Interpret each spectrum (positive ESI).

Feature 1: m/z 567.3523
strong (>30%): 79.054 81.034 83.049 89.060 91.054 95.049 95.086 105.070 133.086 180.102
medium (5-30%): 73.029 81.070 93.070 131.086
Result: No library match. No formula scored well. Fragments with one fitting formula: 131.086 C10H11+, 105.070 C8H9+, 95.086 C7H11+, 95.049 C6H7O+, 93.070 C7H9+, 91.054 C7H7+, 89.060 C4H9O2+, 83.049 C5H7O+, 81.070 C6H9+, 81.034 C5H5O+, 79.054 C6H7+, 73.029 C3H5O2+. Commonly read as 91.054 (benzyl or tropylium), 89.060 (polyethylene glycol unit), though other structures fit. RT = 287 s

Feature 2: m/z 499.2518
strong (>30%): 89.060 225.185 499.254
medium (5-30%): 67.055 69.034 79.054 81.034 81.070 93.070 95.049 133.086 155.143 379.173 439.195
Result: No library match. Ranked ion formulas (unconfirmed): C25H39O10+ (score 0.21, explains 95%). Fragments with one fitting formula: 155.143 C10H19O+, 95.049 C6H7O+, 93.070 C7H9+, 89.060 C4H9O2+, 81.070 C6H9+, 81.034 C5H5O+, 79.054 C6H7+, 69.034 C4H5O+, 67.055 C5H7+. Commonly read as 89.060 (polyethylene glycol unit), though other structures fit. RT = 288 s

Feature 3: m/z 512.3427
strong (>30%): 89.060 [C4H9O2+] 133.086 169.123 [C10H17O2+] 213.149 [C12H21O3+]
medium (5-30%): 73.029 [C3H5O2+] 79.055 [C6H7+] 81.070 [C6H9+] 83.049 [C5H7O+] 91.054 [C7H7+] 93.070 [C7H9+] 95.086 [C7H11+] 131.086 [C10H11+] 171.138 [C10H19O2+] 225.185 [C14H25O2+]
Result: Likely formula C24H46O10 ([M+NH4]+, ion C24H50NO10+). RT = 295 s

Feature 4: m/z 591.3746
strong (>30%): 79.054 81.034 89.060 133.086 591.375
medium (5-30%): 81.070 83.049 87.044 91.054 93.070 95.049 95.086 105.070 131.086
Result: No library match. Ranked ion formulas (unconfirmed): C30H55O11+ (score 0.53, explains 100%); C31H51N4O7+ (score 0.09, explains 100%). The first would be C30H54O11 as [M+H]+. Assuming C30H55O11+: peaks explained: 131.086 C10H11+, 105.070 C8H9+, 95.086 C7H11+, 95.049 C6H7O+, 93.070 C7H9+, 91.054 C7H7+, 89.060 C4H9O2+, 87.044 C4H7O2+, 83.049 C5H7O+, 81.070 C6H9+, 81.034 C5H5O+, 79.054 C6H7+. RT = 297 s

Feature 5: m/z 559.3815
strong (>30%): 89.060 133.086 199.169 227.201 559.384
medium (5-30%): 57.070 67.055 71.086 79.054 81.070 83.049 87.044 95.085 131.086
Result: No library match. Ranked ion formulas (unconfirmed): C28H56NaO9+ (score 0.27, explains 100%); C30H55O9+ (score 0.11, explains 96%). Fragments with one fitting formula: 131.086 C10H11+, 95.085 C7H11+, 89.060 C4H9O2+, 87.044 C4H7O2+, 83.049 C5H7O+, 81.070 C6H9+, 79.054 C6H7+, 71.086 C5H11+, 67.055 C5H7+, 57.070 C4H9+. Commonly read as 89.060 (polyethylene glycol unit), though other structures fit. RT = 357 s

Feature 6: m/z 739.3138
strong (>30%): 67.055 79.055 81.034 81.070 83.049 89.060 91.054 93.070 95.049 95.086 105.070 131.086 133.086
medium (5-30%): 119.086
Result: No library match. Ranked ion formulas (unconfirmed): C31H51N2O18+ (score 0.28, explains 100%); C29H56O19P+ (score 0.28, explains 100%); C36H51O16+ (score 0.17, explains 100%). Fragments with one fitting formula: 131.086 C10H11+, 119.086 C9H11+, 105.070 C8H9+, 95.086 C7H11+, 95.049 C6H7O+, 93.070 C7H9+, 91.054 C7H7+, 89.060 C4H9O2+, 83.049 C5H7O+, 81.070 C6H9+, 81.034 C5H5O+, 79.055 C6H7+, 67.055 C5H7+. Commonly read as 91.054 (benzyl or tropylium), 89.060 (polyethylene glycol unit), though other structures fit. RT = 357 s

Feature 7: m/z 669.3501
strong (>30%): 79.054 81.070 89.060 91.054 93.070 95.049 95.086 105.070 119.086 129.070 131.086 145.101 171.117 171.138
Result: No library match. Ranked ion formulas (unconfirmed): C34H53O13+ (score 0.12, explains 100%). Fragments with one fitting formula: 171.138 C10H19O2+, 171.117 C13H15+, 145.101 C11H13+, 131.086 C10H11+, 129.070 C10H9+, 119.086 C9H11+, 105.070 C8H9+, 95.086 C7H11+, 95.049 C6H7O+, 93.070 C7H9+, 91.054 C7H7+, 89.060 C4H9O2+, 81.070 C6H9+, 79.054 C6H7+. Commonly read as 91.054 (benzyl or tropylium), 89.060 (polyethylene glycol unit), though other structures fit. RT = 365 s

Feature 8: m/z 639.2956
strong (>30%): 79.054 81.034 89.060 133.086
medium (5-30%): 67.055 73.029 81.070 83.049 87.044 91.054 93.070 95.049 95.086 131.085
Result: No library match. Ranked ion formulas (unconfirmed): C39H43O8+ (score 0.46, explains 100%). Fragments with one fitting formula: 131.085 C10H11+, 95.086 C7H11+, 95.049 C6H7O+, 93.070 C7H9+, 91.054 C7H7+, 89.060 C4H9O2+, 87.044 C4H7O2+, 83.049 C5H7O+, 81.070 C6H9+, 81.034 C5H5O+, 79.054 C6H7+, 73.029 C3H5O2+, 67.055 C5H7+. Commonly read as 91.054 (benzyl or tropylium), 89.060 (polyethylene glycol unit), though other structures fit. RT = 368 s

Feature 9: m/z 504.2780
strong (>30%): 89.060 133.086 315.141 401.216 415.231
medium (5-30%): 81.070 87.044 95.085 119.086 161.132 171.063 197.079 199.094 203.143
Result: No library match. No formula scored well. Fragments with one fitting formula: 161.132 C12H17+, 119.086 C9H11+, 95.085 C7H11+, 89.060 C4H9O2+, 87.044 C4H7O2+, 81.070 C6H9+. Commonly read as 89.060 (polyethylene glycol unit), though other structures fit. RT = 372 s

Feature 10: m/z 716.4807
strong (>30%): 227.201 [C14H27O2+]
medium (5-30%): 87.044 [C4H7O2+] 89.060 [C4H9O2+] 103.039 [C4H7O3+] 133.086 228.204 285.206 [C16H29O4+]
weak (<5%): 57.070 71.086 73.029
Result: [M+NH4]+ of C34H66O14; a weak lead is CCCCCCCCCCCC(=O)OCCOCCOCCOCCOCCOCCOCCOCCOCCOCCOCC(=O)O or something close to it. Likely class: Carboxylic acids and derivatives. RT = 405 s.
Possible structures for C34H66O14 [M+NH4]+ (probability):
- 64% CCCCCCCCCCCC(=O)OCCOCCOCCOCCOCCOCCOCCOCCOCCOCCOCC(=O)O
- 36% not listed

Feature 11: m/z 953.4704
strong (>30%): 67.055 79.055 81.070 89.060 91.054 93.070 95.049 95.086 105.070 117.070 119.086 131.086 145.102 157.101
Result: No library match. No formula scored well. Fragments with one fitting formula: 157.101 C12H13+, 145.102 C11H13+, 131.086 C10H11+, 119.086 C9H11+, 117.070 C9H9+, 105.070 C8H9+, 95.086 C7H11+, 95.049 C6H7O+, 93.070 C7H9+, 91.054 C7H7+, 89.060 C4H9O2+, 81.070 C6H9+, 79.055 C6H7+, 67.055 C5H7+. Commonly read as 91.054 (benzyl or tropylium), 89.060 (polyethylene glycol unit), though other structures fit. RT = 411 s

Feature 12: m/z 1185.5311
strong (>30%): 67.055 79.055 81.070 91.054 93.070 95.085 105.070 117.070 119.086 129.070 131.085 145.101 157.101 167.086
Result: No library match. No formula scored well. Fragments with one fitting formula: 167.086 C13H11+, 157.101 C12H13+, 145.101 C11H13+, 131.085 C10H11+, 129.070 C10H9+, 119.086 C9H11+, 117.070 C9H9+, 105.070 C8H9+, 95.085 C7H11+, 93.070 C7H9+, 91.054 C7H7+, 81.070 C6H9+, 79.055 C6H7+, 67.055 C5H7+. Commonly read as 91.054 (benzyl or tropylium), though other structures fit. RT = 414 s

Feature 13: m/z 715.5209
strong (>30%): 89.060 [C4H9O2+] 133.086 241.217 [C15H29O2+]
medium (5-30%): 57.070 [C4H9+] 71.086 [C5H11+] 73.065 [C4H9O+] 81.070 [C6H9+] 85.101 [C6H13+] 87.044 [C4H7O2+] 95.086 [C7H11+] 177.112 [C8H17O4+] 227.201 [C14H27O2+] 309.279 [C20H37O2+] 310.282
Result: Likely formula C36H74O13 ([M+H]+, ion C36H75O13+). RT = 421 s.
Possible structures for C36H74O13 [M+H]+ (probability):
- 49% CCCCCCCCCCCCOCCOCCOCCOCCOCCOCCOCCOCCOCCOCCOCCOCCO
- 51% not listed

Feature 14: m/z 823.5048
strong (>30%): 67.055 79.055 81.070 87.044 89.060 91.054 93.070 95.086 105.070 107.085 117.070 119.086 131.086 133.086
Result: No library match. No formula scored well. Fragments with one fitting formula: 131.086 C10H11+, 119.086 C9H11+, 117.070 C9H9+, 107.085 C8H11+, 105.070 C8H9+, 95.086 C7H11+, 93.070 C7H9+, 91.054 C7H7+, 89.060 C4H9O2+, 87.044 C4H7O2+, 81.070 C6H9+, 79.055 C6H7+, 67.055 C5H7+. Commonly read as 91.054 (benzyl or tropylium), 89.060 (polyethylene glycol unit), though other structures fit. RT = 428 s

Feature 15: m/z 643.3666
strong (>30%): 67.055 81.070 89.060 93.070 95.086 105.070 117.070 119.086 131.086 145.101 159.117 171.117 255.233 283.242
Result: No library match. Ranked ion formulas (unconfirmed): C33H55O12+ (score 0.22, explains 100%). Fragments with one fitting formula: 171.117 C13H15+, 159.117 C12H15+, 145.101 C11H13+, 131.086 C10H11+, 119.086 C9H11+, 117.070 C9H9+, 105.070 C8H9+, 95.086 C7H11+, 93.070 C7H9+, 89.060 C4H9O2+, 81.070 C6H9+, 67.055 C5H7+. Commonly read as 89.060 (polyethylene glycol unit), though other structures fit. RT = 428 s

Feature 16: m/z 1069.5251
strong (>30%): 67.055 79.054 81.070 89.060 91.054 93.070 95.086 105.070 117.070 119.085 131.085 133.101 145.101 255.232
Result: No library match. No formula scored well. Fragments with one fitting formula: 145.101 C11H13+, 131.085 C10H11+, 119.085 C9H11+, 117.070 C9H9+, 105.070 C8H9+, 95.086 C7H11+, 93.070 C7H9+, 91.054 C7H7+, 89.060 C4H9O2+, 81.070 C6H9+, 79.054 C6H7+, 67.055 C5H7+. Commonly read as 91.054 (benzyl or tropylium), 89.060 (polyethylene glycol unit), though other structures fit. RT = 434 s

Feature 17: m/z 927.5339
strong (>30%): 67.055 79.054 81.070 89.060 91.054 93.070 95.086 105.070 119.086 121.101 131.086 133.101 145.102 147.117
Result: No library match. No formula scored well. Fragments with one fitting formula: 147.117 C11H15+, 145.102 C11H13+, 131.086 C10H11+, 121.101 C9H13+, 119.086 C9H11+, 105.070 C8H9+, 95.086 C7H11+, 93.070 C7H9+, 91.054 C7H7+, 89.060 C4H9O2+, 81.070 C6H9+, 79.054 C6H7+, 67.055 C5H7+. Commonly read as 91.054 (benzyl or tropylium), 89.060 (polyethylene glycol unit), though other structures fit. RT = 448 s

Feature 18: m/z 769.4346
strong (>30%): 89.060 [C4H9O2+] 215.128 [C11H19O4+] 227.201 [C14H27O2+] 228.204
medium (5-30%): 67.055 [C5H7+] 81.070 [C6H9+] 93.070 [C7H9+] 95.086 [C7H11+] 107.086 [C8H11+] 121.101 [C9H13+] 131.085 [C10H11+] 133.086 133.101 216.131
Result: Best ion formula, uncertain: C40H65O14+. RT = 450 s

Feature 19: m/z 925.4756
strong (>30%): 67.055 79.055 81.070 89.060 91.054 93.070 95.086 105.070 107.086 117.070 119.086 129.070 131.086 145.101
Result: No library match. No formula scored well. Fragments with one fitting formula: 145.101 C11H13+, 131.086 C10H11+, 129.070 C10H9+, 119.086 C9H11+, 117.070 C9H9+, 107.086 C8H11+, 105.070 C8H9+, 95.086 C7H11+, 93.070 C7H9+, 91.054 C7H7+, 89.060 C4H9O2+, 81.070 C6H9+, 79.055 C6H7+, 67.055 C5H7+. Commonly read as 91.054 (benzyl or tropylium), 89.060 (polyethylene glycol unit), though other structures fit. RT = 457 s

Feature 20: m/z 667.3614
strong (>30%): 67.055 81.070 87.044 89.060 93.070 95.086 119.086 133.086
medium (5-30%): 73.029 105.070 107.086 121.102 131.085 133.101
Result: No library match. No formula scored well. Fragments with one fitting formula: 131.085 C10H11+, 121.102 C9H13+, 119.086 C9H11+, 107.086 C8H11+, 105.070 C8H9+, 95.086 C7H11+, 93.070 C7H9+, 89.060 C4H9O2+, 87.044 C4H7O2+, 81.070 C6H9+, 73.029 C3H5O2+, 67.055 C5H7+. Commonly read as 89.060 (polyethylene glycol unit), though other structures fit. RT = 457 s

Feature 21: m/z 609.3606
strong (>30%): 67.055 73.029 81.070 87.044 89.060 95.086 121.101 133.086 171.138 283.263 429.295 489.318 549.340 609.362
Result: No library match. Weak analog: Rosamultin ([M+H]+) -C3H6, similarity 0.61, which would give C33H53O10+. Ranked ion formulas (unconfirmed): C31H54NaO10+ (score 0.11, explains 95%). Losses from the precursor: C2H4O2 to 549.340. Fragments with one fitting formula: 171.138 C10H19O2+, 121.101 C9H13+, 95.086 C7H11+, 89.060 C4H9O2+, 87.044 C4H7O2+, 81.070 C6H9+, 73.029 C3H5O2+, 67.055 C5H7+. Commonly read as 89.060 (polyethylene glycol unit), though other structures fit. RT = 467 s

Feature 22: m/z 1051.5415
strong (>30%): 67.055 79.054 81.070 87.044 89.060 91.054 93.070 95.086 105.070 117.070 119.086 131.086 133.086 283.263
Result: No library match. No formula scored well. Fragments with one fitting formula: 131.086 C10H11+, 119.086 C9H11+, 117.070 C9H9+, 105.070 C8H9+, 95.086 C7H11+, 93.070 C7H9+, 91.054 C7H7+, 89.060 C4H9O2+, 87.044 C4H7O2+, 81.070 C6H9+, 79.054 C6H7+, 67.055 C5H7+. Commonly read as 91.054 (benzyl or tropylium), 89.060 (polyethylene glycol unit), though other structures fit. RT = 472 s

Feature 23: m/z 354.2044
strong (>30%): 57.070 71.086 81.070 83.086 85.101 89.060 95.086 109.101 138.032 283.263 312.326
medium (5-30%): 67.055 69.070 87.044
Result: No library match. No formula scored well. Fragments with one fitting formula: 109.101 C8H13+, 95.086 C7H11+, 89.060 C4H9O2+, 87.044 C4H7O2+, 85.101 C6H13+, 83.086 C6H11+, 81.070 C6H9+, 71.086 C5H11+, 69.070 C5H9+, 67.055 C5H7+, 57.070 C4H9+. Commonly read as 89.060 (polyethylene glycol unit), though other structures fit. RT = 490 s

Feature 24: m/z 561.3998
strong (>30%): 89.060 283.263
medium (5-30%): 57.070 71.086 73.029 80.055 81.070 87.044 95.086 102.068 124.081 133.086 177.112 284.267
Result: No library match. Ranked ion formulas (unconfirmed): C30H57O9+ (score 0.67, explains 88%). The first would be C30H56O9 as [M+H]+. Assuming C30H57O9+: assigned ions: 283.263 C18H35O2+, 177.112 C8H17O4+, 95.086 C7H11+, 89.060 C4H9O2+, 87.044 C4H7O2+, 81.070 C6H9+, 73.029 C3H5O2+, 71.086 C5H11+, 57.070 C4H9+. RT = 492 s

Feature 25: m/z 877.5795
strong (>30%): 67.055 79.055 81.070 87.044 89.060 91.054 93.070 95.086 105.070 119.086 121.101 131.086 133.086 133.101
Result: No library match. No formula scored well. Fragments with one fitting formula: 131.086 C10H11+, 121.101 C9H13+, 119.086 C9H11+, 105.070 C8H9+, 95.086 C7H11+, 93.070 C7H9+, 91.054 C7H7+, 89.060 C4H9O2+, 87.044 C4H7O2+, 81.070 C6H9+, 79.055 C6H7+, 67.055 C5H7+. Commonly read as 91.054 (benzyl or tropylium), 89.060 (polyethylene glycol unit), though other structures fit. RT = 494 s

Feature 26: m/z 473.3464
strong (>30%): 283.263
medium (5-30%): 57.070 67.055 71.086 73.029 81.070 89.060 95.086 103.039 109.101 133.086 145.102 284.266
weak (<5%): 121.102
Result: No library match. Ranked ion formulas (unconfirmed): C26H49O7+ (score 0.79, explains 89%). The first would be C26H48O7 as [M+H]+. Assuming C26H49O7+: main product ions: 283.263 C18H35O2+, 145.102 C11H13+, 121.102 C9H13+, 109.101 C8H13+, 103.039 C4H7O3+, 95.086 C7H11+, 81.070 C6H9+, 73.029 C3H5O2+, 71.086 C5H11+, 67.055 C5H7+, 57.070 C4H9+. RT = 495 s

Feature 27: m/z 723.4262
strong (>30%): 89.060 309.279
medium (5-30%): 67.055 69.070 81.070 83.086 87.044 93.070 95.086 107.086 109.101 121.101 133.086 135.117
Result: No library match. No formula scored well. Fragments with one fitting formula: 135.117 C10H15+, 121.101 C9H13+, 109.101 C8H13+, 107.086 C8H11+, 95.086 C7H11+, 93.070 C7H9+, 89.060 C4H9O2+, 87.044 C4H7O2+, 83.086 C6H11+, 81.070 C6H9+, 69.070 C5H9+, 67.055 C5H7+. Commonly read as 89.060 (polyethylene glycol unit), though other structures fit. RT = 498 s

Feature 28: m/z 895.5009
strong (>30%): 67.055 79.054 81.070 89.060 91.054 93.070 95.086 105.070 107.086 119.086 121.101 131.086 133.101 145.102
Result: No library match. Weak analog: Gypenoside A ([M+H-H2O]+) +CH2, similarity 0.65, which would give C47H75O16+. No formula scored well. Fragments with one fitting formula: 145.102 C11H13+, 131.086 C10H11+, 121.101 C9H13+, 119.086 C9H11+, 107.086 C8H11+, 105.070 C8H9+, 95.086 C7H11+, 93.070 C7H9+, 91.054 C7H7+, 89.060 C4H9O2+, 81.070 C6H9+, 79.054 C6H7+, 67.055 C5H7+. Commonly read as 91.054 (benzyl or tropylium), 89.060 (polyethylene glycol unit), though other structures fit. RT = 500 s

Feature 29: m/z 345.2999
strong (>30%): 283.263 [C18H35O2+ (C2H6O2 lost)]
medium (5-30%): 57.070 [C4H9+] 69.070 [C5H9+] 71.086 [C5H11+] 81.070 [C6H9+] 83.086 [C6H11+] 95.086 [C7H11+] 109.101 [C8H13+] 284.268
weak (<5%): 67.055 85.101 121.101 133.086 283.294
Result: [M+H]+ of C20H40O4; a weak lead is 2-(2-hydroxyethoxy)ethyl hexadecanoate, CCCCCCCCCCCCCCCC(=O)OCCOCCO or something close to it. Likely class: Fatty Acyls. RT = 501 s.
Possible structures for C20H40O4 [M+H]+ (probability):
- 67% 2-(2-hydroxyethoxy)ethyl hexadecanoate, CCCCCCCCCCCCCCCC(=O)OCCOCCO
- 33% not listed

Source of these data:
Source: Homo sapiens
Instrument: Q Exactive
Run details: method: C18 RP-UHPLC Q Exactive positive; material: feces; swab type: S1; extract: 90% methanol
Data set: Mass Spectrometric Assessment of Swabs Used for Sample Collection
